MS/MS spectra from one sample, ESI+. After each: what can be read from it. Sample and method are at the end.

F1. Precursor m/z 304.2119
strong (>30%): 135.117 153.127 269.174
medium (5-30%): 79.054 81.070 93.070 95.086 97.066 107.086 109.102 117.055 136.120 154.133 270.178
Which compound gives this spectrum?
Fragments: 269.174 C15H25O4+, 153.127 C10H17O+, 107.086 C8H11+. Best ion formula, uncertain: C15H30NO5+. Confidence 0.80. Observed at 264 s.

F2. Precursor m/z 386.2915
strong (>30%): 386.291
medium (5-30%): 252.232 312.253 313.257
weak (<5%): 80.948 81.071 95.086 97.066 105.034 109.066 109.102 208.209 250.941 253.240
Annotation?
Best ion formula, uncertain: C21H40NO5+. Confidence 0.65. Observed at 266 s.

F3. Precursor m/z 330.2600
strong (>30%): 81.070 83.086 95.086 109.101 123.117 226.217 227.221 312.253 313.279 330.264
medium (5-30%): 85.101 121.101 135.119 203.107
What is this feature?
Small ions: 109.101 C8H13+, 95.086 C7H11+, 85.101 C6H13+, 83.086 C6H11+, 81.070 C6H9+. Observed at 267 s.

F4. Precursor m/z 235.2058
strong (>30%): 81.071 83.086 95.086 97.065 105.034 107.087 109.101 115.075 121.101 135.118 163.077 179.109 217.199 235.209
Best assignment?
Assigned ions: 97.065 C6H9O+, 95.086 C7H11+, 81.071 C6H9+. The ion is C16H27O+. Observed at 267 s.

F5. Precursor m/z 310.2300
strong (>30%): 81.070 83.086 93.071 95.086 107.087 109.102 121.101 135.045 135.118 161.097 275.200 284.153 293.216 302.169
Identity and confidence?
Small ions: 95.086 C7H11+, 83.086 C6H11+, 81.070 C6H9+. Observed at 271 s.

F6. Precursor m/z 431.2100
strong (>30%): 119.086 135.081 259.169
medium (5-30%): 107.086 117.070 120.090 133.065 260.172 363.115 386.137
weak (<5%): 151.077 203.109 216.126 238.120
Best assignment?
Main product ions: 259.169 C17H23O2+, 119.086 C9H11+. Best ion formula, uncertain: C24H31O7+. Confidence 0.63. Observed at 272 s.

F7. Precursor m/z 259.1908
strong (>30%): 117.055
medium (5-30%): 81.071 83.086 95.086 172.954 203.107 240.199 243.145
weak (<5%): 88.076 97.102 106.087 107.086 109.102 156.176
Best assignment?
Main product ions: 117.055 C5H9O3+, 95.086 C7H11+, 83.086 C6H11+, 81.071 C6H9+. Best ion formula, uncertain: C14H27O4+. Confidence 0.84. Observed at 275 s.

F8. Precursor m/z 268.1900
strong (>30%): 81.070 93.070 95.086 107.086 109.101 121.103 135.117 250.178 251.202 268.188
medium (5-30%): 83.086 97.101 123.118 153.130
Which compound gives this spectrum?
Small ions: 109.101 C8H13+, 107.086 C8H11+, 95.086 C7H11+, 93.070 C7H9+, 81.070 C6H9+. Observed at 277 s.

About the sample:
The study covers: Homo sapiens, Propionibacterium acnes
Mass spectrometer: Q Exactive
Preparation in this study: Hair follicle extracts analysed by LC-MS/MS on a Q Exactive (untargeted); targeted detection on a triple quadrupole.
Sample: material: hair follicle extract
Project: hair follicles propimycin detection
MassIVE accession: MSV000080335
